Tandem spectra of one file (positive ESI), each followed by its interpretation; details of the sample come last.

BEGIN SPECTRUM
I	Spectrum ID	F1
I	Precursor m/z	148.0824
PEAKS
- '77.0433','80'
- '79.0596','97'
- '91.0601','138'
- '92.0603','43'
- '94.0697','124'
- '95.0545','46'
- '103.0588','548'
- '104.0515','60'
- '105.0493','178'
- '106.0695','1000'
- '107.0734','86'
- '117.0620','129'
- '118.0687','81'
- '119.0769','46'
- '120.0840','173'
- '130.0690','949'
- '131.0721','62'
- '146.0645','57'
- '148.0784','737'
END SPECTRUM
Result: Fragment formulas: 130.0690 C6H12NS+, 106.0695 C4H12NS+, 103.0588 C5H11S+. C6H14NOS+; most likely C6H13NOS as [M+H]+. No structure assigned. (p = 0.83). RT = 3.7 min

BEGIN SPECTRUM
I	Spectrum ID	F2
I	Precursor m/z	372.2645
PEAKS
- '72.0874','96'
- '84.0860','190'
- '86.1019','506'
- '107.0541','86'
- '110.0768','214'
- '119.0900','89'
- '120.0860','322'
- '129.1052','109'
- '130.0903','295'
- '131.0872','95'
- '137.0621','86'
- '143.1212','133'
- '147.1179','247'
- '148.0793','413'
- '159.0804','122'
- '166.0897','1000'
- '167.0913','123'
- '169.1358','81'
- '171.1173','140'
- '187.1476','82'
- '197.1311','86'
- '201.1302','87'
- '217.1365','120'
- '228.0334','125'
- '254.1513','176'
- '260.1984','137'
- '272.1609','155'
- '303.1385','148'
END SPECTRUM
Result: No confident formula. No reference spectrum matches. RT = 3.7 min

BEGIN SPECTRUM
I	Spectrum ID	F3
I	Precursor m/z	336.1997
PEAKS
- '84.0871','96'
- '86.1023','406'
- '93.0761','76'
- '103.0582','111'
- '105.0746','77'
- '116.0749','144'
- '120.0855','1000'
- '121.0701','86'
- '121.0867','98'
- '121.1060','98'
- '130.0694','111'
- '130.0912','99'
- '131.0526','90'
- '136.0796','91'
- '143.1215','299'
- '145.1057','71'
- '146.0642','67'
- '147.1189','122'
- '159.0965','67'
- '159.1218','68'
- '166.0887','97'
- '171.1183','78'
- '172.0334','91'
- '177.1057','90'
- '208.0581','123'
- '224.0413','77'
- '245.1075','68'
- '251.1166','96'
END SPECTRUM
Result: No confident formula. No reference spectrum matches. RT = 3.7 min

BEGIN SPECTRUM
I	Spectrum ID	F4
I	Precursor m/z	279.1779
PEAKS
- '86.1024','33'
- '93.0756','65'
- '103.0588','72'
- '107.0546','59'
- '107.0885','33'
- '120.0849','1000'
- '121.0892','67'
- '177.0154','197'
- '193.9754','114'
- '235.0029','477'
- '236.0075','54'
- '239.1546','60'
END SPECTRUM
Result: Tentative composition C20H23O+. May be an in-source fragment. Some main peaks are unassigned, so the spectrum may be mixed. RT = 4.0 min

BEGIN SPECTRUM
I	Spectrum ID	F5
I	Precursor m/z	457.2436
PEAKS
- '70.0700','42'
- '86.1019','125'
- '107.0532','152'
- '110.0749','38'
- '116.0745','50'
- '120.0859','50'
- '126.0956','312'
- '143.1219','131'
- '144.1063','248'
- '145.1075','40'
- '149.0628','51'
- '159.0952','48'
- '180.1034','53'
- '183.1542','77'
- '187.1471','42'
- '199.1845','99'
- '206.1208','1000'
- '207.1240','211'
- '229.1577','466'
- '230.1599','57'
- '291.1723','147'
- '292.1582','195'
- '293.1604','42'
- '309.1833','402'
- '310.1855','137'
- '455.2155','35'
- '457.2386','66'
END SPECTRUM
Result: Tentative composition C19H33N6O7+. This spectrum alone may not be enough to confirm it. (p = 0.61). RT = 4.0 min

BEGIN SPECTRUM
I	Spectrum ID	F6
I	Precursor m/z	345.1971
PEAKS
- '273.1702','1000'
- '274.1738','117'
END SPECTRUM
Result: Formula candidates: C15H29N4O3S+ (88% of fragment height). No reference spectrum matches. RT = 4.1 min

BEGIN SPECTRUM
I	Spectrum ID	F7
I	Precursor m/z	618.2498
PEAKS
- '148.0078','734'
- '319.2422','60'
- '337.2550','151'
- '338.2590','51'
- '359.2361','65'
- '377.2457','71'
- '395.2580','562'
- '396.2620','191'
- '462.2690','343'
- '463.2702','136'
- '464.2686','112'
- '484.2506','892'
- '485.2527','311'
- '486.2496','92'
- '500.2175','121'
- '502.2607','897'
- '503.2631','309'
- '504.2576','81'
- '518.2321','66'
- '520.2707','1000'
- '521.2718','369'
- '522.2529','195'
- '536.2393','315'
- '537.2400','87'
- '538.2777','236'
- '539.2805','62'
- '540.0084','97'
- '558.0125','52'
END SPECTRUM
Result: Precursor loses H3PO4 to 520.2707. Tentative composition C26H46NNaO10PS+. (p = 0.58). RT = 4.2 min.
Candidates for C26H46NO10PS [M+Na]+, with the chance of each: CC(CCC(=O)NCCS(=O)(=O)O)C1CCC2C3C(O)CC4CC(OP(=O)(O)O)CCC4(C)C3CC(O)C12C 0.15 | none of these 0.85

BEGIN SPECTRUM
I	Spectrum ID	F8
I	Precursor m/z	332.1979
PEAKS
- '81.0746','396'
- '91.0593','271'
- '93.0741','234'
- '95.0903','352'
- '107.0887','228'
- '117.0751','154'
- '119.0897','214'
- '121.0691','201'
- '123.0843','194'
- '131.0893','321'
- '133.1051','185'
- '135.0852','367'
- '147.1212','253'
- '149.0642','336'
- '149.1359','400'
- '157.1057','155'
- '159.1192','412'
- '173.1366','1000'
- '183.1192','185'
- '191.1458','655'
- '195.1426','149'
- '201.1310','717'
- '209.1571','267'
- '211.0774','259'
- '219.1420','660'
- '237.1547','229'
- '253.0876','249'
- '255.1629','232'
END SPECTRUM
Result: No confident formula. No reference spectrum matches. RT = 4.4 min

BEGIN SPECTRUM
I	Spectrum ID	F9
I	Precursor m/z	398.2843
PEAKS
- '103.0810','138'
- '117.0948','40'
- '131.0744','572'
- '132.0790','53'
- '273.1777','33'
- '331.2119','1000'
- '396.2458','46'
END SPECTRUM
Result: Formula candidates: C21H40N3O2S+ (62% of fragment height). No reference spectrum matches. RT = 4.5 min

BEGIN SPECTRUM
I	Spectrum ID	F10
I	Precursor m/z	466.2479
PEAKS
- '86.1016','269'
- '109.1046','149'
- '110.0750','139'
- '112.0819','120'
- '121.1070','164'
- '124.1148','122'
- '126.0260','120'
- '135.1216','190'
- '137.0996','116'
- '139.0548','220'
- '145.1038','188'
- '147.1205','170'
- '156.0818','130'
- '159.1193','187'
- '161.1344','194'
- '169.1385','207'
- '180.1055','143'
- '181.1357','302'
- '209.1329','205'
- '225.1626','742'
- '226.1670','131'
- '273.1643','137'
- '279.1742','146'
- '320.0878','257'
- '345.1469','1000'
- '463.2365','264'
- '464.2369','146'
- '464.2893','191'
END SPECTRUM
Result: No confident formula. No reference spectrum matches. RT = 4.7 min

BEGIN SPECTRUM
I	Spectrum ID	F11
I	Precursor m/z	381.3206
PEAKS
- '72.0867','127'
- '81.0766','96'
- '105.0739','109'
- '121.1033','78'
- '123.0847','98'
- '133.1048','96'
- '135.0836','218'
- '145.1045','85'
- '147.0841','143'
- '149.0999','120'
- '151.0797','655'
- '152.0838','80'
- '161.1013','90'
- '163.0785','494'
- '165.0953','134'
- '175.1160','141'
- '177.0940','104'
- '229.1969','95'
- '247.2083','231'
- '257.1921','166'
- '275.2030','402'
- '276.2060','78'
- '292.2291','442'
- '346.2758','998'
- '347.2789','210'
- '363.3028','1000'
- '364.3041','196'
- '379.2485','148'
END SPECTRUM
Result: No confident formula. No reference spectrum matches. RT = 5.3 min

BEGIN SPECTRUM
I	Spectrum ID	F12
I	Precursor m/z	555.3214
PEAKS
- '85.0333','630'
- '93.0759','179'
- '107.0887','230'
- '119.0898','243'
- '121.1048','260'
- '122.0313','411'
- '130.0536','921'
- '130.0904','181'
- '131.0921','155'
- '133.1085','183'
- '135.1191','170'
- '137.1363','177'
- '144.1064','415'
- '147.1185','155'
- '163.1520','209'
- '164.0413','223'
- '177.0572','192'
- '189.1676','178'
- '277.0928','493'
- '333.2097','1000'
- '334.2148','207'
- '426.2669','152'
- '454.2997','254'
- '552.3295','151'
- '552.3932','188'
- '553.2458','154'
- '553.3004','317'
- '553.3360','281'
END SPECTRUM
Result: No confident formula. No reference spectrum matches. RT = 5.4 min

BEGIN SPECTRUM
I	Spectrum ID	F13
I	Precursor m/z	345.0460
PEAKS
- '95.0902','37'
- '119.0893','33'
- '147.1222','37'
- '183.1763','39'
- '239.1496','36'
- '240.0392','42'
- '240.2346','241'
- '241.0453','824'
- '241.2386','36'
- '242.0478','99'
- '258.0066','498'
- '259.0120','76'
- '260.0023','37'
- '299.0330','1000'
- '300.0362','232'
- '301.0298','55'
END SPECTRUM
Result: Formula candidates: C10H15N2NaO8P+ (64% of fragment height). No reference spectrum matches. RT = 5.4 min

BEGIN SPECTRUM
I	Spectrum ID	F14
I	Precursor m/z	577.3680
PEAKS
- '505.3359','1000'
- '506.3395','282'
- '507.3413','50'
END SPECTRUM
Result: Formula candidates: C33H54O6P+ (100% of fragment height). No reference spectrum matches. RT = 5.5 min

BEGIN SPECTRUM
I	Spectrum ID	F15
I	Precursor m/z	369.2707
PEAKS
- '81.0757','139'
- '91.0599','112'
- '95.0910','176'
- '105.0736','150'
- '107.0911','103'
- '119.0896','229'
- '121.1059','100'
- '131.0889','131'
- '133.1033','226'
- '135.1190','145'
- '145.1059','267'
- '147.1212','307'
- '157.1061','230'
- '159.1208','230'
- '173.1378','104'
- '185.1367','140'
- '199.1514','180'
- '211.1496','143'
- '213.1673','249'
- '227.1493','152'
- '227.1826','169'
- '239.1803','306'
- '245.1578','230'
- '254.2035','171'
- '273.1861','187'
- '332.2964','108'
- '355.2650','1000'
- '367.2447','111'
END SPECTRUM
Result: No confident formula. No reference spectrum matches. RT = 5.6 min

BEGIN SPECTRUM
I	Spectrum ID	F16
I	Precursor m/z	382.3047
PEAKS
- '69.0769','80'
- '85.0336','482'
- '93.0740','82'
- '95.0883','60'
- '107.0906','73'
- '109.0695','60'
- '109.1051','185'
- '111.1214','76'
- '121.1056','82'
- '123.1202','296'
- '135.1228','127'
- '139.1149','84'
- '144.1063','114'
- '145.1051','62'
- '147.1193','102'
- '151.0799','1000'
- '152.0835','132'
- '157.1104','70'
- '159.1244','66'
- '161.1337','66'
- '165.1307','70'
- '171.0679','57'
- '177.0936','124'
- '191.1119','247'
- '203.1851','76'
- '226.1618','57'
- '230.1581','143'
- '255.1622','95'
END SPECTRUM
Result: No confident formula. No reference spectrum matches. RT = 5.9 min

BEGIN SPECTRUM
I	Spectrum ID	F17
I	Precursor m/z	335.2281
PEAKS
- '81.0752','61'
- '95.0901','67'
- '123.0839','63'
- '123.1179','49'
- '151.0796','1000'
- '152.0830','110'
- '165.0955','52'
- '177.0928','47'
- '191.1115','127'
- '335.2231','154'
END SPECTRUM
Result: Formula candidates: C17H35O4S+ (76% of fragment height). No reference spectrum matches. RT = 6.1 min

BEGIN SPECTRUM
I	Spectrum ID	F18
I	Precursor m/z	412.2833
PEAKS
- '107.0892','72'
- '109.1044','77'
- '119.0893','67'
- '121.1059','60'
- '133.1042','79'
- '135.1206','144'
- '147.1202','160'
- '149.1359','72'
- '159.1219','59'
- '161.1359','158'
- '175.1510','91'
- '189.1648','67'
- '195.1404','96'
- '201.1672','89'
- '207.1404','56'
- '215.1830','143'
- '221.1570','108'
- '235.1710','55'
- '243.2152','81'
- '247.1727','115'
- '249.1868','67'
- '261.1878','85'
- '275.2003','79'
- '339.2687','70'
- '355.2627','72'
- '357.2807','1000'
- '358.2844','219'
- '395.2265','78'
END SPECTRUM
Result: Tentative composition C26H38NO3+. This spectrum alone may not be enough to confirm it. (p = 0.58). RT = 6.2 min

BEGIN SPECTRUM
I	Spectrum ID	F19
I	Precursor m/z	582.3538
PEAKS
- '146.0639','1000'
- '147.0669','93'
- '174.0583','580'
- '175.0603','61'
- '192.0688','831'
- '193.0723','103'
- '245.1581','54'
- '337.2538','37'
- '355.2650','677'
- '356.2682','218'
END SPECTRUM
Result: Tentative composition C30H50N3O6S+. What was isolated is the M+2 isotope of that ion. (p = 0.57). RT = 6.3 min

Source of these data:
Organism: Mus musculus
MS platform: impact
Study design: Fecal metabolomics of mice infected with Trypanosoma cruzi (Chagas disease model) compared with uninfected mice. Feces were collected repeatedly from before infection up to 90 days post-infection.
Sample metadata: time: day 3 post-infection; infection phase: post; latitude and longitude as deposited: 32.84 N, 117.26 W; health: Chagas disease (infected); material: feces; method: LC-MS C18 positive ESI, maXis Impact; extract: 50% methanol; treatment: Trypanosoma cruzi infection (CL+Luc)
Repository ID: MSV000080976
